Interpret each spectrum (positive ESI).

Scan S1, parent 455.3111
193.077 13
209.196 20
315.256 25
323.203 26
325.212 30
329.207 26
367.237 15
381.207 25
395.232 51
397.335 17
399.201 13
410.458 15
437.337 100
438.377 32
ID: Tentative composition C27H44NaO4+. A better scan would help confirm this. tR 5157 s.

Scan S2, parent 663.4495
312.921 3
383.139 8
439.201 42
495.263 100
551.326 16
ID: Likely Tris(2,4-di-tert-butylphenyl)phosphate, CC(C)(C)c1ccc(OP(=O)(Oc2ccc(C(C)(C)C)cc2C(C)(C)C)Oc2ccc(C(C)(C)C)cc2C(C)(C)C)c(C(C)(C)C)c1 or a close isomer (C42H63O4P, [M+H]+). Class: Organic phosphoric acids and derivatives. (p = 0.83). tR 5167 s.
Ranked candidates for C42H63O4P [M+H]+: Tris(2,4-di-tert-butylphenyl)phosphate, CC(C)(C)c1ccc(OP(=O)(Oc2ccc(C(C)(C)C)cc2C(C)(C)C)Oc2ccc(C(C)(C)C)cc2C(C)(C)C)c(C(C)(C)C)c1 (0.43) | tris(3,5-ditert-butylphenyl) phosphate, CC(C)(C)c1cc(OP(=O)(Oc2cc(C(C)(C)C)cc(C(C)(C)C)c2)Oc2cc(C(C)(C)C)cc(C(C)(C)C)c2)cc(C(C)(C)C)c1 (0.03) | none of these (0.54)

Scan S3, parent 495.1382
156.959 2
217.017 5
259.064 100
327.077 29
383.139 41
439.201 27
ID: Candidate ion formulas, none certain: C20H28N2NaO9S+, score 0.13. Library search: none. tR 5184 s.

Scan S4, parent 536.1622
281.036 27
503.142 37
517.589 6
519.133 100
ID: Likely siloxane background ion. A better scan would help confirm this. (p = 0.93). tR 5161 s.

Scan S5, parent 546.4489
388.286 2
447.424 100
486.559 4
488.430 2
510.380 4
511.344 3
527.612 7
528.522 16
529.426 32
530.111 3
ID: Tentative composition C34H60NO4+. A better scan would help confirm this. tR 5189 s.

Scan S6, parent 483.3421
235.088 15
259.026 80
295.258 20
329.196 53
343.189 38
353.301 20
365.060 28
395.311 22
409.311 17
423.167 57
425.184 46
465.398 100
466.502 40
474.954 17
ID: Tentative composition C29H48NaO4+. Another ion of the same compound would help confirm this. tR 5181 s.

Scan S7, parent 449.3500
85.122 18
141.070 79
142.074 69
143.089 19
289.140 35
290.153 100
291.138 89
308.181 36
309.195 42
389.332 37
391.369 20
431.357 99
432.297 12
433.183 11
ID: Precursor loses C2H4O2 to 389.332. By mass alone: 141.070 C11H9+. Formula: undetermined. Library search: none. tR 5150 s.

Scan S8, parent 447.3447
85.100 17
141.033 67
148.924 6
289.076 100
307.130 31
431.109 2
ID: Tentative composition C28H47O4+. A better scan would help confirm this. Much of the strong signal is not assigned to this ion. tR 5188 s.

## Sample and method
Organism or sample type: Mus musculus
Acquired on: LTQ Orbitrap Velos
Sample metadata: material: lung; method: lipidomics LC-MS/MS positive mode, LTQ Orbitrap Velos; time: 1 days
Dataset: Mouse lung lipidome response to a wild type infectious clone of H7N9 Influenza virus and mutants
Tags: omics, lipidomics, H7N9
